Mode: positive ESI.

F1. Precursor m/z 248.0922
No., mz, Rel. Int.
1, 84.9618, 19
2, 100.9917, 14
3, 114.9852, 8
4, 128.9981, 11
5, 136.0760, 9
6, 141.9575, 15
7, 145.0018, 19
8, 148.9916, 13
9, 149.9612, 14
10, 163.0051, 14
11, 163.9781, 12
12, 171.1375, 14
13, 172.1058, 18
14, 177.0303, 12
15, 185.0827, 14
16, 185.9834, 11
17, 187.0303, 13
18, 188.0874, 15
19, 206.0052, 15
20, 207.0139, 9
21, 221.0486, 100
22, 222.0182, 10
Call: Ion formula probably C13H14NO4+. A better scan would help confirm this. Some main peaks are unassigned, so the spectrum may be mixed. RT 2.4 min.

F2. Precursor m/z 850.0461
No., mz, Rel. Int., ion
1, 86.0976, 6, 
2, 93.0431, 5, 
3, 146.9865, 6, C3H3N2O3S+
4, 162.9670, 5, 
5, 184.0742, 16, 
6, 212.9172, 7, 
7, 223.1617, 7, 
8, 258.0061, 7, 
9, 277.1302, 7, 
10, 285.0800, 6, 
11, 290.8432, 6, 
12, 308.8643, 5, 
13, 359.9609, 10, 
14, 470.9115, 6, 
15, 482.9953, 6, 
16, 595.8619, 6, 
17, 655.9846, 6, 
18, 675.9847, 11, 
19, 805.1282, 6, 
20, 807.9977, 100, C33H19KN7O10S3+ (C3H6 lost)
21, 808.9983, 18, 
22, 850.0405, 8, C36H25KN7O10S3+ (precursor)
Call: Ion formula probably C36H25KN7O10S3+. RT 8.5 min.

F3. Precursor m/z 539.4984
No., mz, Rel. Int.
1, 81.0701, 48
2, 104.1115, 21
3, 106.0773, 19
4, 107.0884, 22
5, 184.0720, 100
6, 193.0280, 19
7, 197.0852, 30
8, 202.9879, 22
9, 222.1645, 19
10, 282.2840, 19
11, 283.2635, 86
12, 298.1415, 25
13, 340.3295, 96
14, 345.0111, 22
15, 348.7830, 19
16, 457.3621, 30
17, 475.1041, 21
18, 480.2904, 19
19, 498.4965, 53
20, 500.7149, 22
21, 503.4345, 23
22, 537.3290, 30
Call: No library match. Formula: undetermined. Fragments with one fitting formula: 81.0701 C6H9+. RT 8.9 min.

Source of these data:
Organism: Homo sapiens
Instrument: maXis 4G
Preparation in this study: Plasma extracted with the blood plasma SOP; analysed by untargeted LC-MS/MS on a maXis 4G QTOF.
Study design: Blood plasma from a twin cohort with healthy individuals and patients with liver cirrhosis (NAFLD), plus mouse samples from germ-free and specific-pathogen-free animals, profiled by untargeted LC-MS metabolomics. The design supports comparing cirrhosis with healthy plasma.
Material: blood plasma
Clinical group: healthy
Study: Nobel twin study blood plasma
